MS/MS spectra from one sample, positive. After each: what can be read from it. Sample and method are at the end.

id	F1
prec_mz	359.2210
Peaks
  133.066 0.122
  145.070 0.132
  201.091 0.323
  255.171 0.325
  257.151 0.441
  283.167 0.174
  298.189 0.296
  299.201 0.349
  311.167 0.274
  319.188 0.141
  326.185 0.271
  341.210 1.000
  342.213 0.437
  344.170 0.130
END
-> Ion C22H31O4+, likely [M+H]+ of C22H30O4; structure open. Estimated probability 0.75. Eluted at 8.8 min.
Peak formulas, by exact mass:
- 201.091 = C13H13O2+
- 257.151 = C17H21O2+
- 283.167 = C19H23O2+ (loss of C3H8O2)
- 299.201 = C20H27O2+ (loss of C2H4O2)
- 319.188 = C19H27O4+ (loss of C3H4)
- 341.210 = C22H29O3+ (loss of H2O)
Structure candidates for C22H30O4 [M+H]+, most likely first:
- delta(9)-Tetrahydrocannabinolic acid, CCCCCc1cc2c(c(O)c1C(=O)O)C1C=C(C)CCC1C(C)(C)O2 (0.11)
- Canrenoic acid, CC12CCC(=O)C=C1C=CC1C2CCC2(C)C1CCC2(O)CCC(=O)O (0.09)
- CCCCCc1cc2c(c(O)c1C(=O)O)C1CC(C)CCC13CC3(C)O2 (0.09)
- CCCCCc1cc2c3c(c1C(=O)O)OC1(C)CCC(C3C1)C(C)(C)O2 (0.06)
- none of these (0.65)

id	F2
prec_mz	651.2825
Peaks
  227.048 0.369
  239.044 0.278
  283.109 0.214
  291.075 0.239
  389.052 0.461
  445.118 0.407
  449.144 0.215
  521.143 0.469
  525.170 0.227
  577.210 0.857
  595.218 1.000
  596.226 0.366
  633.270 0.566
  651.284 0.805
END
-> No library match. Formula: undetermined. Mass differences fit H2O to 633.270, C4H8 to 595.218. Eluted at 8.8 min.

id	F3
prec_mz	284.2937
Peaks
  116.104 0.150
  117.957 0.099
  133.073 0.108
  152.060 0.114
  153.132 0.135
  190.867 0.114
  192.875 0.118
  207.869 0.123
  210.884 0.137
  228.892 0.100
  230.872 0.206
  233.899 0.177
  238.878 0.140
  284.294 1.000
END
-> Ion formula probably C18H38NO+. Some main peaks are unassigned, so the spectrum may be mixed. Eluted at 8.9 min.

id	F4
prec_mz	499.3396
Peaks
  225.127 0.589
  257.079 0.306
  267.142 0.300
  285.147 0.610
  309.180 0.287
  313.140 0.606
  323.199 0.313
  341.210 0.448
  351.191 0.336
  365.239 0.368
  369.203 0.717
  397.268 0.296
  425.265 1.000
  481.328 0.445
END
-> Ion formula probably C31H47O5+. Estimated probability 0.88. Eluted at 9.1 min.
Peak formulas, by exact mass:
- 225.127 = C16H17O+
- 257.079 = C15H13O4+
- 285.147 = C18H21O3+
- 313.140 = C19H21O4+
- 323.199 = C22H27O2+
- 341.210 = C22H29O3+
- 369.203 = C23H29O4+
- 425.265 = C27H37O4+ (loss of C4H10O)
- 481.328 = C31H45O4+ (loss of H2O)

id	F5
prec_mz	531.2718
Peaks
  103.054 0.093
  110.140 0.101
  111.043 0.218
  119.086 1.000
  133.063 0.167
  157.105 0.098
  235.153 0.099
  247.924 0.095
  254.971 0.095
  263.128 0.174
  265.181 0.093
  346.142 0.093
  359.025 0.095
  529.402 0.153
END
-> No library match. Formula: undetermined. Low-mass fragments fit 119.086 C9H11+, 103.054 C8H7+. Eluted at 9.1 min.

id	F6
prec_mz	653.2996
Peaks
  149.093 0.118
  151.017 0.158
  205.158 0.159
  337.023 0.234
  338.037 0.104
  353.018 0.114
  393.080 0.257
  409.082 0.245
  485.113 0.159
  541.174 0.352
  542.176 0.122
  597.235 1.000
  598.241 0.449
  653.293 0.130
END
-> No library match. Formula candidates: C40H42N2NaO5+, score 0.19. Mass differences fit C4H8 to 597.235. Eluted at 9.4 min.

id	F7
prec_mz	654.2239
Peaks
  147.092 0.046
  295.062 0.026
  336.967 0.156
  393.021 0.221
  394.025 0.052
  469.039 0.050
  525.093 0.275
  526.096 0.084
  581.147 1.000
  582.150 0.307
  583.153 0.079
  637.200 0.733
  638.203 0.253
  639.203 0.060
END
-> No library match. Formula candidates: C32H36N3O12+, score 0.17. Mass differences fit NH3 to 637.200. Eluted at 9.6 min.

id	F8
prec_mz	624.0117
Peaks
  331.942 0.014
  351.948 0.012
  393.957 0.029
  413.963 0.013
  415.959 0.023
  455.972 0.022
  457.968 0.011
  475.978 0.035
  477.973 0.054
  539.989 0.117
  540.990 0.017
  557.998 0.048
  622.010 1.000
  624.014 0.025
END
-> Likely inorganic or metal-containing ion. Estimated probability 0.80. Eluted at 9.7 min.

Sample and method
Sample origin: Homo sapiens
MS platform: maXis
This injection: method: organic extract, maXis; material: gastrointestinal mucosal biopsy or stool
Dataset: Human dataset
